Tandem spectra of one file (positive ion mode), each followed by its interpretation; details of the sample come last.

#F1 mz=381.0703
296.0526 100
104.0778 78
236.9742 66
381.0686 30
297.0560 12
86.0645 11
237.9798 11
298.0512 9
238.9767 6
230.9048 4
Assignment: Reads as inorganic or metal-containing ion. This scan alone may not settle the call. Observed at 0.2 min.

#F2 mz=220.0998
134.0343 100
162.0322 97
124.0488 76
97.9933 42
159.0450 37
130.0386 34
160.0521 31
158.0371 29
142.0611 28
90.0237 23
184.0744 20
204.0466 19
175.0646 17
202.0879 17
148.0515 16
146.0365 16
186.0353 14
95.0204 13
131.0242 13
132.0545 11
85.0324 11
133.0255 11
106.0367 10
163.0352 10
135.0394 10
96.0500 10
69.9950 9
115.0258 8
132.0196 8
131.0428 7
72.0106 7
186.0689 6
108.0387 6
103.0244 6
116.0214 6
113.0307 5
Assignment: Precursor loses H2O to 202.0879. Observed at 0.5 min.

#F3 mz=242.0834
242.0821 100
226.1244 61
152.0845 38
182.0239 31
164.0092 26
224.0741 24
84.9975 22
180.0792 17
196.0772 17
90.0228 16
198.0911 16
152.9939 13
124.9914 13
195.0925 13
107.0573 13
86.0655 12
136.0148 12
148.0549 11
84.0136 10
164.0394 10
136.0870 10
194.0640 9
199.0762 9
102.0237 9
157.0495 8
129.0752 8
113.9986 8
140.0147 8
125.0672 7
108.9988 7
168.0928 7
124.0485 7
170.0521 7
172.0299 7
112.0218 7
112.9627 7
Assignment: Precursor loses HNCO to 199.0762, CH2O2 to 196.0772. Observed at 0.7 min.

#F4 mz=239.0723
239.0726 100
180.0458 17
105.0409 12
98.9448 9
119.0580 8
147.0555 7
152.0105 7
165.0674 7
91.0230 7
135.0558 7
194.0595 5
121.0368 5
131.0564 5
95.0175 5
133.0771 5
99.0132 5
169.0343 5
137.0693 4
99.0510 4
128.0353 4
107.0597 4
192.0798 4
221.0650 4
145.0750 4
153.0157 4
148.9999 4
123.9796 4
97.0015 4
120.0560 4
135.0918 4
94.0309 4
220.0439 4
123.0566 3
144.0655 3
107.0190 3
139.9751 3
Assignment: No annotation. Observed at 2.8 min.

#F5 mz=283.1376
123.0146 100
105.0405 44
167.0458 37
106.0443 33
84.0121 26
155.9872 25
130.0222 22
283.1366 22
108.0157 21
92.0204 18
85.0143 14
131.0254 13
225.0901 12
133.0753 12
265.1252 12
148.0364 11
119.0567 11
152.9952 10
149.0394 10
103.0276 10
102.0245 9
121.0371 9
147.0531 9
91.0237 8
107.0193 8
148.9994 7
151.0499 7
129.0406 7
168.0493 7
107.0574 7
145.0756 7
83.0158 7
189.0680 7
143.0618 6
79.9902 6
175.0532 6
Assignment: Precursor loses H2O to 265.1252. Low-mass fragments fit 133.0753 C8H9N2+. Observed at 2.9 min.

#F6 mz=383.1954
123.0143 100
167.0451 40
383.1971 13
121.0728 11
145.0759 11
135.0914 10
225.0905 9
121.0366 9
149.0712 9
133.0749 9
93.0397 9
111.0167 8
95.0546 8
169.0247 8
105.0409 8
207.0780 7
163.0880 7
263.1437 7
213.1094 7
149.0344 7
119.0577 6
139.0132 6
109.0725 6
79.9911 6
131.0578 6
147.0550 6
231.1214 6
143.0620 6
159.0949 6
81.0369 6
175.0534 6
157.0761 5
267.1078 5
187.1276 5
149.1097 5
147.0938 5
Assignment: Ion formula probably C22H27N2O4+. This scan alone may not settle the call. Some main peaks are unassigned, so the spectrum may be mixed. Observed at 3.5 min.

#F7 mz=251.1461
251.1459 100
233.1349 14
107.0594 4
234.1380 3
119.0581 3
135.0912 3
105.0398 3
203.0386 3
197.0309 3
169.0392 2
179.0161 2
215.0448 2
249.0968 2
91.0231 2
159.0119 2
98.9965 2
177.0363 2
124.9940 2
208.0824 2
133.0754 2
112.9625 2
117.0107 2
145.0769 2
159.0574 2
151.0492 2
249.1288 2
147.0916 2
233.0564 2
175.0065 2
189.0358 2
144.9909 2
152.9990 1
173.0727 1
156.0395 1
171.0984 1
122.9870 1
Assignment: Precursor loses H2O to 233.1349. Observed at 3.7 min.

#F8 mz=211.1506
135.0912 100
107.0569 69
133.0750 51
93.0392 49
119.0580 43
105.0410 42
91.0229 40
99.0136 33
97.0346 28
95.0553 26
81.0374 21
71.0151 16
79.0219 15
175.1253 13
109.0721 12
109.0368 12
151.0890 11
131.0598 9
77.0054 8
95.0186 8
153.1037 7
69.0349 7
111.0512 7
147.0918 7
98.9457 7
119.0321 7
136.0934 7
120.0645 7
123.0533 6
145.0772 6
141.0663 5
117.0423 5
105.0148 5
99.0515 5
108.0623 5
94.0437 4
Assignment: Not annotated. Observed at 3.7 min.

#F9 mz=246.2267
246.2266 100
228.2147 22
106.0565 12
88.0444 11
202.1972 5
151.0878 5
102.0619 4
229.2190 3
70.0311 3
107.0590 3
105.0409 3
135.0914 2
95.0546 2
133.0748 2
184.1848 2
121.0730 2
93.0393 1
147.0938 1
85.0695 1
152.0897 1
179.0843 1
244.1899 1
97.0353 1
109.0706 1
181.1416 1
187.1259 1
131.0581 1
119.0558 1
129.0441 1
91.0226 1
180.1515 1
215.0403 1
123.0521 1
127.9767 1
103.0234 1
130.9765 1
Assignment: Precursor loses H2O to 228.2147. Observed at 3.8 min.

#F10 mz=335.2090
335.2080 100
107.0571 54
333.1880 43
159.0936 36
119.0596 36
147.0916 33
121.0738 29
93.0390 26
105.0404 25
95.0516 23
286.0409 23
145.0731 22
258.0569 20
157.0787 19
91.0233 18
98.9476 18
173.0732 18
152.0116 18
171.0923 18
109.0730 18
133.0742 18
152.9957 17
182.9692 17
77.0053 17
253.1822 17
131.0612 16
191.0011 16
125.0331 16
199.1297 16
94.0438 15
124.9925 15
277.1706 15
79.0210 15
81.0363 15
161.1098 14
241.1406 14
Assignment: Low-mass fragments fit 147.0916 C9H11N2+, 119.0596 C7H7N2+. Observed at 4.2 min.

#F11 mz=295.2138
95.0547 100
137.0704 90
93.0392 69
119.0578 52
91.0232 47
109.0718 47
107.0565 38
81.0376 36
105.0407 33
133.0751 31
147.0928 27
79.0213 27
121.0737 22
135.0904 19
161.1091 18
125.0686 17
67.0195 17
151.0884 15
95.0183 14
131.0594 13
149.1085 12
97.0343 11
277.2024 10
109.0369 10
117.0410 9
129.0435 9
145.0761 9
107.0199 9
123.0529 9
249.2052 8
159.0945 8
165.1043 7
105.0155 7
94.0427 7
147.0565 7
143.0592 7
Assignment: Precursor loses H2O to 277.2024. Low-mass fragments fit 145.0761 C9H9N2+, 133.0751 C8H9N2+. Observed at 4.4 min.

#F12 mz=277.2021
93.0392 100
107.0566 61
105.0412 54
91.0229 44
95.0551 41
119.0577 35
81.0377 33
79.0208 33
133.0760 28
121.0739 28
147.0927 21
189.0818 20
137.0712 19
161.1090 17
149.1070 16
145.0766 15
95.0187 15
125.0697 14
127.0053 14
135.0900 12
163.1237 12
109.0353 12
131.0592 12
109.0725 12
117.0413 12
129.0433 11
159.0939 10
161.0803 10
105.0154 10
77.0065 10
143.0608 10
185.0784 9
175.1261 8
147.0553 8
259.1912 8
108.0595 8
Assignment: Low-mass fragments fit 149.1070 C9H13N2+, 137.0712 C7H9N2O+, 133.0760 C8H9N2+. Observed at 4.4 min.

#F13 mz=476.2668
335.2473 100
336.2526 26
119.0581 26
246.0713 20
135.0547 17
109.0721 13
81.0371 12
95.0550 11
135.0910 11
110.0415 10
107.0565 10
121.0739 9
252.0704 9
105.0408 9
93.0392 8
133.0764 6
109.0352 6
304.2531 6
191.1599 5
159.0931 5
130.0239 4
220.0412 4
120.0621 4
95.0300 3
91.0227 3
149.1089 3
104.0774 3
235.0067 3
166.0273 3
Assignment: Precursor loses C2H8NO4P to 335.2473. Low-mass fragments fit 133.0764 C8H9N2+. Observed at 4.6 min.

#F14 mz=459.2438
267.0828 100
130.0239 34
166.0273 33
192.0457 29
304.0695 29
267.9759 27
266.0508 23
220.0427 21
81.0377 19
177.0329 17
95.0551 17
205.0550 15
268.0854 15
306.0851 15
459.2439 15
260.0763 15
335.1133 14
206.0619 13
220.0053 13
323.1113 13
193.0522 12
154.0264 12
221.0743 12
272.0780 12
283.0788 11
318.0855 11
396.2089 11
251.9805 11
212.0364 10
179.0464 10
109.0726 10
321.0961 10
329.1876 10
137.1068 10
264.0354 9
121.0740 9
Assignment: Low-mass fragments fit 137.1068 C8H13N2+. Observed at 4.7 min.

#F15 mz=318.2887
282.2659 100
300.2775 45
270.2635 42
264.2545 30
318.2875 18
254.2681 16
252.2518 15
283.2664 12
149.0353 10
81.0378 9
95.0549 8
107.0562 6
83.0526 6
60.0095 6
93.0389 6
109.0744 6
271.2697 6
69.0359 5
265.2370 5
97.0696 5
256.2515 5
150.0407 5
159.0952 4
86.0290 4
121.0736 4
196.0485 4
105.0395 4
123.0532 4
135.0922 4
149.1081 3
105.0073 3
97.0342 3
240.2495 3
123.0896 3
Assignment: Precursor loses H2O to 300.2775, 2 H2O to 282.2659. Observed at 4.7 min.

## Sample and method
Sample origin: Chroogomphus tometosus
Acquired on: impact HD
Study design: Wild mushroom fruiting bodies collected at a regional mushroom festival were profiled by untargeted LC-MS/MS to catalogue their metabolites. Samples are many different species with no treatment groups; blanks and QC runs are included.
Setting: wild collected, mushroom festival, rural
Extract: methanol
Material: mushroom fruiting body tissue
Study: Mount Pisgah Mushrooms 2019 Samples
Keywords: Mushrooms, Mount Pisgah
